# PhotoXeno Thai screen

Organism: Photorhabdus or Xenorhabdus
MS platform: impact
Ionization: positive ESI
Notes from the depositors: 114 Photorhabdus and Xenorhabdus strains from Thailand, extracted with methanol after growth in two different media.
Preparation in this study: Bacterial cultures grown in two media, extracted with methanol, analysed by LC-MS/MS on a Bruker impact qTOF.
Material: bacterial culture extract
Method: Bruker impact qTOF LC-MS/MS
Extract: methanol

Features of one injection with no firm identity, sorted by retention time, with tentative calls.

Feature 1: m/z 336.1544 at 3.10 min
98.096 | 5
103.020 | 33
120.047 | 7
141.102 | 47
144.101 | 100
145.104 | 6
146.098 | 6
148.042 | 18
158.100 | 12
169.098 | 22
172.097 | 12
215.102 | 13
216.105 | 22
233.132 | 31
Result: Fragments with one fitting formula: 98.096 C6H12N+. Ranked ion formulas (unconfirmed): C13H26N3O5S+ (score 0.39, explains 100%).

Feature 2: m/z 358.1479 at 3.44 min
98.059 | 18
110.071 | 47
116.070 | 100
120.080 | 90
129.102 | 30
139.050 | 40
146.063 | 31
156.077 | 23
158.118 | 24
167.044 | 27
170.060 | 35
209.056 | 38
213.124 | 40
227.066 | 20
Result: Fragments with one fitting formula: 116.070 C5H10NO2+.

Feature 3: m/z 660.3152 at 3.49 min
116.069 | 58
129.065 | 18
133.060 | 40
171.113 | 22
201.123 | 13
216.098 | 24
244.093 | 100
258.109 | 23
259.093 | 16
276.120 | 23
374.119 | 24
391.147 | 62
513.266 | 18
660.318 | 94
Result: Ion C27H46N7O12+, likely [M+H]+ of C27H45N7O12; structure open. (p = 0.77).
Assigned peaks: 660.318 C27H46N7O12+ (precursor); 374.119 C14H20N3O9+; 201.123 C9H17N2O3+; 171.113 C8H15N2O2+; 133.060 C4H9N2O3+; 129.065 C5H9N2O2+; 116.069 C5H10NO2+

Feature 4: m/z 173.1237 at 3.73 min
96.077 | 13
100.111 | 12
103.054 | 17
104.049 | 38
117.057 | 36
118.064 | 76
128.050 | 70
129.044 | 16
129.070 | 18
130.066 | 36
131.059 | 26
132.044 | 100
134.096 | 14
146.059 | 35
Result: Fragments with one fitting formula: 100.111 C6H14N+.

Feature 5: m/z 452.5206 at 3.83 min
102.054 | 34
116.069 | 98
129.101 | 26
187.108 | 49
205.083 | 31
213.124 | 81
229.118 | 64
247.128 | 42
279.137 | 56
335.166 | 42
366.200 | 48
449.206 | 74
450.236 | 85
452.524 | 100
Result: Fragments with one fitting formula: 116.069 C5H10NO2+, 102.054 C4H8NO2+.

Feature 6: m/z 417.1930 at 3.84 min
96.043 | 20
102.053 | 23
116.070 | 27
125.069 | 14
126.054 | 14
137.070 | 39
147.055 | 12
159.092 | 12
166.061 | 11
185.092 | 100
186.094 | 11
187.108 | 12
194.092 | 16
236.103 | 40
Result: Fragments with one fitting formula: 116.070 C5H10NO2+, 102.053 C4H8NO2+. Ranked ion formulas (unconfirmed): C21H29N4O3S+ (score 0.12, explains 100%).

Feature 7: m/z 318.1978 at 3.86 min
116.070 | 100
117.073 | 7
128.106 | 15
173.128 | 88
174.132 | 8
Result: Fragments with one fitting formula: 116.070 C5H10NO2+. Ranked ion formulas (unconfirmed): C14H28N3O5+ (score 0.09, explains 81%).

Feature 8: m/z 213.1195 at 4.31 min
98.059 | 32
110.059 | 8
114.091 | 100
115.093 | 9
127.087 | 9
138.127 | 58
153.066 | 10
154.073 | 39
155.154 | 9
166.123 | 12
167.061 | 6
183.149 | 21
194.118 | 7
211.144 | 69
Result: Ion formula probably C10H17N2O3+. This scan alone may not settle the call. (p = 0.79).
Assigned peaks: 153.066 C7H9N2O2+ (C3H8O lost); 138.127 C9H16N+ (CHNO3 lost); 127.087 C6H11N2O+ (C4H6O2 lost); 114.091 C6H12NO+ (C4H5NO2 lost); 110.059 C6H8NO+; 98.059 C5H8NO+

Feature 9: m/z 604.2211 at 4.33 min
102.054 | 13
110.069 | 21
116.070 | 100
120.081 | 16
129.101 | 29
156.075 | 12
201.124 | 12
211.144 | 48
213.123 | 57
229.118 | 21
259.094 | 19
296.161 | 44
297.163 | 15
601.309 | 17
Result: Fragments with one fitting formula: 116.070 C5H10NO2+, 102.054 C4H8NO2+.

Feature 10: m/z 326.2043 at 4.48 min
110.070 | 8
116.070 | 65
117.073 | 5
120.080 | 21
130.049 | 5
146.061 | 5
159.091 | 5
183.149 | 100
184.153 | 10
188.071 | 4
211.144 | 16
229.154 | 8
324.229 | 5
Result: Ion C16H28N3O4+, likely [M+H]+ of C16H27N3O4; structure open. (p = 0.79).
Assigned peaks: 229.154 C11H21N2O3+ (C5H7NO lost); 211.144 C11H19N2O2+; 183.149 C10H19N2O+; 159.091 C10H11N2+; 146.061 C9H8NO+; 130.049 C5H8NO3+; 120.080 C8H10N+; 116.070 C5H10NO2+; 110.070 C5H8N3+

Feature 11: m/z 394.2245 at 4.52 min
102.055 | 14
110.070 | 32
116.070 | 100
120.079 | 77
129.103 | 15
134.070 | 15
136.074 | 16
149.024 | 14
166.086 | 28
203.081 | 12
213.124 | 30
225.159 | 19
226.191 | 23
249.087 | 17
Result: Fragments with one fitting formula: 116.070 C5H10NO2+, 102.055 C4H8NO2+.

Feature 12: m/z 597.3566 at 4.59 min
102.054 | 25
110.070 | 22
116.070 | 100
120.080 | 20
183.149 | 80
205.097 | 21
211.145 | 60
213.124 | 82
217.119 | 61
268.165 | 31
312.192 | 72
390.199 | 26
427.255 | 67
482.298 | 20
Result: Ion C28H49N6O8+, likely [M+H]+ of C28H48N6O8; structure open. This scan alone may not settle the call. (p = 0.91).
Assigned peaks: 482.298 C23H40N5O6+; 205.097 C11H13N2O2+; 183.149 C10H19N2O+; 120.080 C8H10N+; 116.070 C5H10NO2+; 110.070 C5H8N3+; 102.054 C4H8NO2+

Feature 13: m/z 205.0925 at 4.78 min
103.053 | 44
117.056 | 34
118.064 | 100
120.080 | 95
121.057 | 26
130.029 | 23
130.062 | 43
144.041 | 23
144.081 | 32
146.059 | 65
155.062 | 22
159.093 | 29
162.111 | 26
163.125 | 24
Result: Losses from the precursor: C2H5NO2 to 130.062.

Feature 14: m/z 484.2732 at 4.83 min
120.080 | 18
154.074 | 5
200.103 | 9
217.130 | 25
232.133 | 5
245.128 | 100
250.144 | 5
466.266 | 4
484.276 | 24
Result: Unassigned.

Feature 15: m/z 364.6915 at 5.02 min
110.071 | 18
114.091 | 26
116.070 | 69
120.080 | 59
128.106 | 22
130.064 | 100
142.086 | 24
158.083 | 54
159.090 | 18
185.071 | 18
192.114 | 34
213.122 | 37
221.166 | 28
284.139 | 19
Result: Fragments with one fitting formula: 116.070 C5H10NO2+.

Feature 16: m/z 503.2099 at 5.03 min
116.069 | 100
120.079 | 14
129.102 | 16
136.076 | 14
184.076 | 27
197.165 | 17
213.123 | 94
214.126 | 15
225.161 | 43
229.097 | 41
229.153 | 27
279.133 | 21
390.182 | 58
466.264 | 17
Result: Ion formula probably C24H31N4O8+. This scan alone may not settle the call. (p = 0.79).
Assigned peaks: 229.153 C11H21N2O3+; 229.097 C13H13N2O2+; 213.123 C10H17N2O3+; 197.165 C11H21N2O+; 184.076 C12H10NO+; 136.076 C8H10NO+; 120.079 C8H10N+; 116.069 C5H10NO2+

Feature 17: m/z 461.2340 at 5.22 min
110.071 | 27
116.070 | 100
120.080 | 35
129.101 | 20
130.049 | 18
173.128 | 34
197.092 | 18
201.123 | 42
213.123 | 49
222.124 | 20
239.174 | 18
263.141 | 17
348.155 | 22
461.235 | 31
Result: Ion formula probably C21H34N4NaO6+. Another ion of the same compound would help confirm this. (p = 0.76).
Assigned peaks: 461.235 C21H34N4NaO6+ (precursor); 130.049 C5H8NO3+; 120.080 C8H10N+; 116.070 C5H10NO2+; 110.071 C5H8N3+

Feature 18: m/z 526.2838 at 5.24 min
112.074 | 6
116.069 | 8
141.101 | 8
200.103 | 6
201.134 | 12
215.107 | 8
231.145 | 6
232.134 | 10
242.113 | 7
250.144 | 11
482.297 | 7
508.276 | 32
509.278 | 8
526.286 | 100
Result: Losses from the precursor: H2O to 508.276, CO2 to 482.297. Fragments with one fitting formula: 116.069 C5H10NO2+. Ranked ion formulas (unconfirmed): C23H44NO12+ (score 0.49, explains 95%).

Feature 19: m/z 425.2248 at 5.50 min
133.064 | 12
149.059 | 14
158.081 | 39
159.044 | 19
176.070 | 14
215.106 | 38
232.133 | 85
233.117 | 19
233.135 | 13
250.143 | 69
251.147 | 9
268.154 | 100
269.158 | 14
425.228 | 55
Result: Ranked ion formulas (unconfirmed): C21H33N2O7+ (score 0.44, explains 100%).

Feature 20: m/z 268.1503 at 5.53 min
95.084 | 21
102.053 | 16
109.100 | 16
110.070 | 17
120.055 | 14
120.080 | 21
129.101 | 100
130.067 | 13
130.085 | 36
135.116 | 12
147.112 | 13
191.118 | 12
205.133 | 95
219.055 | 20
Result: Fragments with one fitting formula: 102.053 C4H8NO2+.

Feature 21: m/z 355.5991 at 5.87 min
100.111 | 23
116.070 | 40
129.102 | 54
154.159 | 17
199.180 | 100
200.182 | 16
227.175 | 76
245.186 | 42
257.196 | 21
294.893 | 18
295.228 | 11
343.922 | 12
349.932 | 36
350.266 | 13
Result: Fragments with one fitting formula: 154.159 C10H20N+, 116.070 C5H10NO2+, 100.111 C6H14N+.

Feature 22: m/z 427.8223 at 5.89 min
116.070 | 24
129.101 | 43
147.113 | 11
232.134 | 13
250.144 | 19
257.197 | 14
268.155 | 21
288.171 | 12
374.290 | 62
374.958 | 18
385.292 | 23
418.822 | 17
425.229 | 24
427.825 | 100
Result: Fragments with one fitting formula: 116.070 C5H10NO2+.

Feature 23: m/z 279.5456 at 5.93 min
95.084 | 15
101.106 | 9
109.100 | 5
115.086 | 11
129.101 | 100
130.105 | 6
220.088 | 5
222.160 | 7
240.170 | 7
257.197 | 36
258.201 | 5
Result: Unassigned.

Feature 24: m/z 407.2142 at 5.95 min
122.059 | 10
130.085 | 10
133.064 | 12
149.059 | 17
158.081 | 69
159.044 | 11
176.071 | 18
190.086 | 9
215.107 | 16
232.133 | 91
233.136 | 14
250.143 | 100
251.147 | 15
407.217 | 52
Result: Likely Xenocoumacin 2, CC(C)CC(NC(=O)C(O)C(O)C1CCCN1)C1Cc2cccc(O)c2C(=O)O1 or a close isomer (C21H30N2O6, [M+H]+). (p = 0.81).
Ranked candidates for C21H30N2O6 [M+H]+: Xenocoumacin 2, CC(C)CC(NC(=O)C(O)C(O)C1CCCN1)C1Cc2cccc(O)c2C(=O)O1 27%; not listed 73%
Assigned peaks: 407.217 C21H31N2O6+ (precursor); 250.143 C14H20NO3+; 232.133 C14H18NO2+; 215.107 C14H15O2+; 190.086 C11H12NO2+; 176.071 C10H10NO2+; 159.044 C10H7O2+; 158.081 C7H12NO3+; 149.059 C9H9O2+; 133.064 C9H9O+; 130.085 C6H12NO2+; 122.059 C7H8NO+

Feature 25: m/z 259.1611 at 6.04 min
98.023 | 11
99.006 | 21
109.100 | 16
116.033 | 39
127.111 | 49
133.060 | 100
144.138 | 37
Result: Tentatively 4-amino-2-(octanoylamino)-4-oxobutanoic acid, CCCCCCCC(=O)NC(CC(N)=O)C(=O)O or a related isomer (C12H22N2O4, [M+H]+). The candidate was generated in silico. Class: Carboxylic acids and derivatives. (p = 0.59).
Ranked candidates for C12H22N2O4 [M+H]+: 4-amino-2-(octanoylamino)-4-oxobutanoic acid, CCCCCCCC(=O)NC(CC(N)=O)C(=O)O (in silico) 59%; not listed 41%
Assigned peaks: 144.138 C8H18NO+; 133.060 C4H9N2O3+; 127.111 C8H15O+; 116.033 C4H6NO3+; 109.100 C8H13+; 99.006 C4H3O3+; 98.023 C4H4NO2+

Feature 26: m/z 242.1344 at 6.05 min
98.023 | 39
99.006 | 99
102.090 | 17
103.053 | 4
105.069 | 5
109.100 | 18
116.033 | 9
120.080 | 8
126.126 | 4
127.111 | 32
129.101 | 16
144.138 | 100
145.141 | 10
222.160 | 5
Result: Ion formula probably C12H20NO4+. Another ion of the same compound would help confirm this. (p = 0.50).
Assigned peaks: 144.138 C8H18NO+ (C4H2O3 lost); 127.111 C8H15O+; 126.126 C8H16N+; 120.080 C8H10N+; 116.033 C4H6NO3+; 109.100 C8H13+; 105.069 C8H9+; 103.053 C8H7+; 102.090 C5H12NO+; 99.006 C4H3O3+; 98.023 C4H4NO2+

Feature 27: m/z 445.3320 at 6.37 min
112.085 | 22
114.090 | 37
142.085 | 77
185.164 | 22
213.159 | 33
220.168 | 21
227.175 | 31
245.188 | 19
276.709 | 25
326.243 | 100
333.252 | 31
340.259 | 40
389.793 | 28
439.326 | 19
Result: No annotation.

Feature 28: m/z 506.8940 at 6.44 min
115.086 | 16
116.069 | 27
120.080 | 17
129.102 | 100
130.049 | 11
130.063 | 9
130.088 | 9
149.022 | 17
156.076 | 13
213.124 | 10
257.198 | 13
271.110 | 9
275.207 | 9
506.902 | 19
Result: Fragments with one fitting formula: 116.069 C5H10NO2+, 115.086 C5H11N2O+.

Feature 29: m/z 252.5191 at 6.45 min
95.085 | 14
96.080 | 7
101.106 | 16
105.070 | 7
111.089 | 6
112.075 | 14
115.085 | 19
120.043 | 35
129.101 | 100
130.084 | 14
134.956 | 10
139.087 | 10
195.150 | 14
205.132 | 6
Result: No confident match or formula.
